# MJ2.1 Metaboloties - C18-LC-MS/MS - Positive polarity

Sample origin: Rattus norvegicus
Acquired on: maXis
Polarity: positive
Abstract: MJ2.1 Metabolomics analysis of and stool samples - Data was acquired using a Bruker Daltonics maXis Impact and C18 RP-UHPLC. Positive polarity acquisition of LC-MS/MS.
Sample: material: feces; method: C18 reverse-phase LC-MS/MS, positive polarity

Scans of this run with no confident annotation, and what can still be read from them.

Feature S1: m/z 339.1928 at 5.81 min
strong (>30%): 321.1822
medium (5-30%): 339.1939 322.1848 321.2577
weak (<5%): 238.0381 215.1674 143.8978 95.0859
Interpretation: C20H28NaO3+; most likely C20H28O3 as [M+Na]+. No structure assigned. A better scan would help confirm this. Estimated probability 0.71.
Peak assignments: 339.1939: C20H28NaO3+ precursor; 321.1822: C20H26NaO2+
Chance of each structure for C20H28O3 [M+Na]+: CC(C)(O)c1ccc2c(c1)CCC1C(C)(C(=O)O)CCCC21C: 35%; CC(C)c1ccc2c(c1)C(O)CC1C(C)(C(=O)O)CCCC21C: 11%; something else: 54%

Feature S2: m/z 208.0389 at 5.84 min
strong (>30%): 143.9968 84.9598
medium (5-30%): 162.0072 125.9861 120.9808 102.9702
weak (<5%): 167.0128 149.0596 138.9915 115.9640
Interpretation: Reads as calcium adduct ion (CaC7H10N3O2+). Estimated probability 0.80.

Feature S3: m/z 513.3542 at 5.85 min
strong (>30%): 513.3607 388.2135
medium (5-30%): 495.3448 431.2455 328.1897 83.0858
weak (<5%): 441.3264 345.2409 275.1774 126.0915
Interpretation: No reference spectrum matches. Formula: undetermined. Losses from the precursor: H2O to 495.3448. By mass alone: 126.0915 C7H12NO+, 83.0858 C6H11+.

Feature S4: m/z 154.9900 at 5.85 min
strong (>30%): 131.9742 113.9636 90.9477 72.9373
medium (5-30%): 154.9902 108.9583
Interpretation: Likely inorganic or metal-containing ion. Estimated probability 0.80.

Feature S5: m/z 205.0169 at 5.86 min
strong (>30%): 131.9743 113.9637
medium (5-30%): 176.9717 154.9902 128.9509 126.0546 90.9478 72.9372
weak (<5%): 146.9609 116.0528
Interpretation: Likely inorganic or metal-containing ion. Estimated probability 0.80.

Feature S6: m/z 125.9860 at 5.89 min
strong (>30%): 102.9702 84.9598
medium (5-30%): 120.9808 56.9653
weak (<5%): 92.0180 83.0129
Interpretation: Reads as calcium adduct ion (CaC3H4NO2+). Estimated probability 0.65.

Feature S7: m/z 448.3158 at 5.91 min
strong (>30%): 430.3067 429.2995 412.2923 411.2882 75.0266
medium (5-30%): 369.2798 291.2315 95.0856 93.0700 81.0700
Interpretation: Best ion formula, uncertain: C27H43O5+. What was isolated is the M+1 isotope of that ion. Estimated probability 0.59.

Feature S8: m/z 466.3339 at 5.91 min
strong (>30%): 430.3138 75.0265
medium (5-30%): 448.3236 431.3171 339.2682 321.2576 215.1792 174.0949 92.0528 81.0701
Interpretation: Tentatively CSCCNC(=O)CCC(C)C1CCC2C3CCC4CC(O)CCC4(C)C3CC(O)C12C or a related isomer (C27H47NO3S, [M+H]+). Estimated probability 0.52.
Peak assignments: 448.3236: C27H46NO2S+; 430.3138: C27H44NOS+; 339.2682: C24H35O+; 321.2576: C24H33+; 215.1792: C16H23+; 174.0949: C8H16NOS+; 92.0528: C3H10NS+; 81.0701: C6H9+; 75.0265: C3H7S+
Chance of each structure for C27H47NO3S [M+H]+: CSCCNC(=O)CCC(C)C1CCC2C3CCC4CC(O)CCC4(C)C3CC(O)C12C: 25%; CSCCNC(=O)CCC(C)C1CCC2C3C(O)CC4CC(O)CCC4(C)C3CCC12C: 19%; something else: 56%

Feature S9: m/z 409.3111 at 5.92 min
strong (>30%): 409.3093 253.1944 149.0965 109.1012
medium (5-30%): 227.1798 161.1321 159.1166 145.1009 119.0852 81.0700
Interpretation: Best ion formula, uncertain: C28H41O2+. Another ion of the same compound would help confirm this. Estimated probability 0.85.
Peak assignments: 409.3093: C28H41O2+ precursor; 253.1944: C19H25+; 227.1798: C17H23+; 161.1321: C12H17+; 159.1166: C12H15+; 149.0965: C10H13O+; 145.1009: C11H13+; 119.0852: C9H11+; 109.1012: C8H13+; 81.0700: C6H9+

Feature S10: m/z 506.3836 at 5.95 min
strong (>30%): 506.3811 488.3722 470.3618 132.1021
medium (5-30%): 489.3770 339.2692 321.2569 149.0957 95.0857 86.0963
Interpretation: Tentatively leucinodeoxycholic acid, CC(C)CC(NC(=O)CCC(C)C1CCC2C3CCC4CC(O)CCC4(C)C3CC(O)C12C)C(=O)O or a related isomer (C30H51NO5, [M+H]+). Likely class: Steroids and steroid derivatives. Estimated probability 0.51.
Peak assignments: 506.3811: C30H52NO5+ precursor; 488.3722: C30H50NO4+; 470.3618: C30H48NO3+; 149.0957: C10H13O+; 132.1021: C6H14NO2+; 95.0857: C7H11+; 86.0963: C5H12N+
Chance of each structure for C30H51NO5 [M+H]+: leucinodeoxycholic acid, CC(C)CC(NC(=O)CCC(C)C1CCC2C3CCC4CC(O)CCC4(C)C3CC(O)C12C)C(=O)O: 43%; Ile-DCA, CCC(C)C(NC(=O)CCC(C)C1CCC2C3CCC4CC(O)CCC4(C)C3CC(O)C12C)C(=O)O: 7%; something else: 50%

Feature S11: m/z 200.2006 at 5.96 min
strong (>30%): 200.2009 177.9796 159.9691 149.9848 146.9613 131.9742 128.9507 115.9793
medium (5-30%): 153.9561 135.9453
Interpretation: Composition C12H26NO+; not identified further. A better scan would help confirm this. Much of the strong signal is not assigned to this ion.

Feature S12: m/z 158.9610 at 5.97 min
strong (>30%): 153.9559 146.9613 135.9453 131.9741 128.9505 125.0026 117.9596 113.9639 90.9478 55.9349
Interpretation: Likely inorganic or metal-containing ion. Estimated probability 0.80.

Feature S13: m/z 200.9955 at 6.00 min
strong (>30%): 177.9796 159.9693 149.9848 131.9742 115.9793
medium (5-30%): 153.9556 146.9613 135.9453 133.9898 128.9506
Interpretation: Likely inorganic or metal-containing ion. Estimated probability 0.80.

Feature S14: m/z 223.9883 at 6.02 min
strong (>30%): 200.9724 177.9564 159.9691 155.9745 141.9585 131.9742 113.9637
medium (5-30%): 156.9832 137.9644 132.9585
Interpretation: Likely inorganic or metal-containing ion. Estimated probability 0.80.

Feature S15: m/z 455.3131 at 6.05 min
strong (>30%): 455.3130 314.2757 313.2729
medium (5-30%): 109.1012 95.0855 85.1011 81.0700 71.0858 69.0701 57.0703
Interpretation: Best ion formula, uncertain: C27H44NaO4+. Another ion of the same compound would help confirm this. Estimated probability 0.60.
Peak assignments: 455.3130: C27H44NaO4+ precursor; 313.2729: C19H37O3+; 109.1012: C8H13+; 95.0855: C7H11+; 85.1011: C6H13+; 81.0700: C6H9+; 71.0858: C5H11+; 69.0701: C5H9+; 57.0703: C4H9+

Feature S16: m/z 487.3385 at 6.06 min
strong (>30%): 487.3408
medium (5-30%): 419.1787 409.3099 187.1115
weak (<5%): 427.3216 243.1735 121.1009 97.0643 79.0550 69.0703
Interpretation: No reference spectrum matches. Formula: undetermined. By mass alone: 121.1009 C9H13+, 79.0550 C6H7+, 69.0703 C5H9+.

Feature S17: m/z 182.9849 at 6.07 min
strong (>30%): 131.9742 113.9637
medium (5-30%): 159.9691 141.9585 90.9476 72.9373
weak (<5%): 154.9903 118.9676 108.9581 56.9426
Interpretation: Likely inorganic or metal-containing ion. Estimated probability 0.80.

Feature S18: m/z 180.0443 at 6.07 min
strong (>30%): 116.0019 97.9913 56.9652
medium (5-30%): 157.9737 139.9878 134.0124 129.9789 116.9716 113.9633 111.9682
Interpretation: Reads as calcium adduct ion (CaC6H10N3O+). Estimated probability 0.52.

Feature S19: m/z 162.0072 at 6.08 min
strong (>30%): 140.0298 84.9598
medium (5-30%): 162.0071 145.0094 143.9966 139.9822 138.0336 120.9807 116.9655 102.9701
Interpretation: Likely inorganic or metal-containing ion. Estimated probability 0.80.

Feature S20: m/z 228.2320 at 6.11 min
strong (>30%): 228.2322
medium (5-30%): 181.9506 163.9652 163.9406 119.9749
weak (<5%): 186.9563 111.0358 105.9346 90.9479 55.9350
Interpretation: Likely inorganic or metal-containing ion. Estimated probability 0.80.

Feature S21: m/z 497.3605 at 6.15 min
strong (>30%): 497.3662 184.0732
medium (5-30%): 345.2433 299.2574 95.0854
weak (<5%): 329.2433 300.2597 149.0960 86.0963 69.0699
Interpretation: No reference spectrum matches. Formula: undetermined. By mass alone: 95.0854 C7H11+, 86.0963 C5H12N+, 69.0699 C5H9+.

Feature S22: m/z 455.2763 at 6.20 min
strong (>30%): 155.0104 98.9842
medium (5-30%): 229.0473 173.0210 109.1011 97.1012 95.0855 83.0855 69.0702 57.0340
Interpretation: A weak lead: LPG O-15:1, C21H43O8P, [M+H]+. Estimated probability 0.50.
Peak assignments: 229.0473: C6H14O7P+; 173.0210: C3H10O6P+; 155.0104: C3H8O5P+; 109.1011: C8H13+; 98.9842: H4O4P+; 97.1012: C7H13+; 95.0855: C7H11+; 83.0855: C6H11+; 69.0702: C5H9+; 57.0340: C3H5O+

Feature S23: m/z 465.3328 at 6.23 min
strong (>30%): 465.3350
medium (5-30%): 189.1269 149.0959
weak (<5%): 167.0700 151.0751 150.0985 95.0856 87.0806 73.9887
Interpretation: Best ion formula, uncertain: C29H46NaO3+. Another ion of the same compound would help confirm this. Estimated probability 0.51.
Peak assignments: 465.3350: C29H46NaO3+ precursor; 189.1269: C13H17O+; 167.0700: C9H11O3+; 151.0751: C9H11O2+; 149.0959: C10H13O+; 95.0856: C7H11+; 87.0806: C5H11O+

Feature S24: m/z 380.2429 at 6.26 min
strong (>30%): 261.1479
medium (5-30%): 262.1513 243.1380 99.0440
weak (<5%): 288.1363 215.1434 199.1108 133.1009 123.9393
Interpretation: C21H34NO5+; most likely C21H30O5 as [M+NH4]+. No structure assigned. Estimated probability 0.88.
Peak assignments: 261.1479: C16H21O3+; 215.1434: C15H19O+; 133.1009: C10H13+; 99.0440: C5H7O2+

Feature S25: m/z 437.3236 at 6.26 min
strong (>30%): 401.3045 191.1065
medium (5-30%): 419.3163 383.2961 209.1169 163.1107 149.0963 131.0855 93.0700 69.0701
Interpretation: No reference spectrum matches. Formula candidates: C26H45O5+, score 0.72; C24H46NaO5+, score 0.18. If C26H45O5+: peaks explained: 419.3163 C26H43O4+, 401.3045 C26H41O3+, 383.2961 C26H39O2+, 209.1169 C12H17O3+, 191.1065 C12H15O2+, 149.0963 C10H13O+, 131.0855 C10H11+, 93.0700 C7H9+, 69.0701 C5H9+. Losses from the precursor: 2 H2O to 401.3045.

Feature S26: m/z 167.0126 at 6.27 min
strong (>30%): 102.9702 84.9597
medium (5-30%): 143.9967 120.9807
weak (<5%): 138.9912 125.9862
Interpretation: Likely inorganic or metal-containing ion. Estimated probability 0.80.

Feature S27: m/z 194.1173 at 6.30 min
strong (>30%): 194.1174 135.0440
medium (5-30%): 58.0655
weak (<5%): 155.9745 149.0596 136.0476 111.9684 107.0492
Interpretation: Tentatively (4-carboxyphenyl)methyl-trimethylazanium, C[N+](C)(C)Cc1ccc(C(=O)O)cc1 (C11H16NO2, [M]+). Estimated probability 0.58.
Peak assignments: 194.1174: C11H16NO2+ precursor; 135.0440: C8H7O2+; 58.0655: C3H8N+
Chance of each structure for C11H16NO2 [M]+: (4-carboxyphenyl)methyl-trimethylazanium, C[N+](C)(C)Cc1ccc(C(=O)O)cc1: 58%; (3-carboxyphenyl)methyl-trimethylazanium, C[N+](C)(C)Cc1cccc(C(=O)O)c1: 6%; something else: 36%

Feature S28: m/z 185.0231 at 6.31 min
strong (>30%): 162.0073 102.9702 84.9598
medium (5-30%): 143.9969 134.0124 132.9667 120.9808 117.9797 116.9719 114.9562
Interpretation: Reads as calcium adduct ion (CaC5H9N2O3+). Estimated probability 0.93.

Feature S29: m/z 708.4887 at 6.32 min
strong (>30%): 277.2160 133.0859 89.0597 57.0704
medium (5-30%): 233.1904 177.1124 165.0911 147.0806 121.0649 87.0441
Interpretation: Tentatively Octoxynol-11, CC(C)(C)CC(C)(C)c1ccc(OCCOCCOCCOCCOCCOCCOCCOCCOCCOCCOCCO)cc1 (C36H66O12, [M+NH4]+). Likely class: Benzene and substituted derivatives. Estimated probability 0.65.
Peak assignments: 277.2160: C18H29O2+; 233.1904: C16H25O+; 177.1124: C8H17O4+; 165.0911: C10H13O2+; 147.0806: C10H11O+; 133.0859: C6H13O3+; 121.0649: C8H9O+; 89.0597: C4H9O2+; 87.0441: C4H7O2+; 57.0704: C4H9+
Chance of each structure for C36H66O12 [M+NH4]+: Octoxynol-11, CC(C)(C)CC(C)(C)c1ccc(OCCOCCOCCOCCOCCOCCOCCOCCOCCOCCOCCO)cc1: 65%; CCCCCCCCc1ccc(OCCOCCOCCOCCOCCOCCOCCOCCOCCOCCOCCO)cc1: 3%; something else: 32%

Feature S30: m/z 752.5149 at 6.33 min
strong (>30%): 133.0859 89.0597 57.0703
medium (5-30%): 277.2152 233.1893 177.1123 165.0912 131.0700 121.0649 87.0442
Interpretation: [M+NH4]+ of C38H70O13, probably CC(C)(C)CC(C)(C)c1ccc(OCCOCCOCCOCCOCCOCCOCCOCCOCCOCCOCCOCCO)cc1. Likely class: Benzene and substituted derivatives. Estimated probability 0.75.
Peak assignments: 277.2152: C18H29O2+ (*CCOCCOc1ccc(C(C)(C)CC(C)(C)C)cc1); 233.1893: C16H25O+ (*CCOc1ccc(C(C)(C)CC(C)(C)C)cc1); 177.1123: C8H17O4+ (*CCOCCOCCOCCO); 165.0912: C10H13O2+; 133.0859: C6H13O3+ (*CCOCCOCCO); 131.0700: C6H11O3+; 121.0649: C8H9O+; 89.0597: C4H9O2+ (*CCOCCO); 87.0442: C4H7O2+; 57.0703: C4H9+ (*C(C)(C)C)
Chance of each structure for C38H70O13 [M+NH4]+: CC(C)(C)CC(C)(C)c1ccc(OCCOCCOCCOCCOCCOCCOCCOCCOCCOCCOCCOCCO)cc1: 75%; CCCCCCCCc1ccc(OCCOCCOCCOCCOCCOCCOCCOCCOCCOCCOCCOCCO)cc1: 4%; something else: 21%

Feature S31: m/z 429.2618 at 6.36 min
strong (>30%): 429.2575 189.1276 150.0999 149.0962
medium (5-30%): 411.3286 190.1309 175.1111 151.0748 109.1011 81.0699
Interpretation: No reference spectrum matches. Formula: undetermined. By mass alone: 149.0962 C10H13O+, 109.1011 C8H13+, 81.0699 C6H9+.

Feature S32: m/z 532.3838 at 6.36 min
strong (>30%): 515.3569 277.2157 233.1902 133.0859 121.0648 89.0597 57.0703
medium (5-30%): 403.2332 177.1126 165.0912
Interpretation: [M+NH4]+ of C28H50O8, probably CC(C)(C)CC(C)(C)c1ccc(OCCOCCOCCOCCOCCOCCOCCO)cc1. Likely class: Benzene and substituted derivatives. Estimated probability 0.79.
Peak assignments: 515.3569: C28H51O8+; 403.2332: C20H35O8+ (*c1ccc(OCCOCCOCCOCCOCCOCCOCCO)cc1); 277.2157: C18H29O2+ (*CCOCCOc1ccc(C(C)(C)CC(C)(C)C)cc1); 233.1902: C16H25O+ (*CCOc1ccc(C(C)(C)CC(C)(C)C)cc1); 165.0912: C10H13O2+; 121.0648: C8H9O+; 57.0703: C4H9+ (*C(C)(C)C)
Chance of each structure for C28H50O8 [M+NH4]+: CC(C)(C)CC(C)(C)c1ccc(OCCOCCOCCOCCOCCOCCOCCO)cc1: 79%; something else: 21%

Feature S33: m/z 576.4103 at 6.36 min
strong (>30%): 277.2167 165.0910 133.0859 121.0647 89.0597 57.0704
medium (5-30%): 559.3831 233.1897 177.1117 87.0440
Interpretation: Tentatively Anapoe-X-114, CC(C)(C)CC(C)(C)c1ccc(OCCOCCOCCOCCOCCOCCOCCOCCO)cc1 (C30H54O9, [M+NH4]+). Estimated probability 0.53.
Peak assignments: 559.3831: C30H55O9+; 277.2167: C18H29O2+; 233.1897: C16H25O+; 177.1117: C8H17O4+; 165.0910: C10H13O2+; 133.0859: C6H13O3+; 121.0647: C8H9O+; 89.0597: C4H9O2+; 87.0440: C4H7O2+; 57.0704: C4H9+
Chance of each structure for C30H54O9 [M+NH4]+: Anapoe-X-114, CC(C)(C)CC(C)(C)c1ccc(OCCOCCOCCOCCOCCOCCOCCOCCO)cc1: 53%; CCCCCCCCc1ccc(OCCOCCOCCOCCOCCOCCOCCOCCO)cc1: 11%; something else: 36%

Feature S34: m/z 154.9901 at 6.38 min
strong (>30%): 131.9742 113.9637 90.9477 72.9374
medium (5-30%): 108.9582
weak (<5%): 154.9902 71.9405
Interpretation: Likely inorganic or metal-containing ion. Estimated probability 0.80.
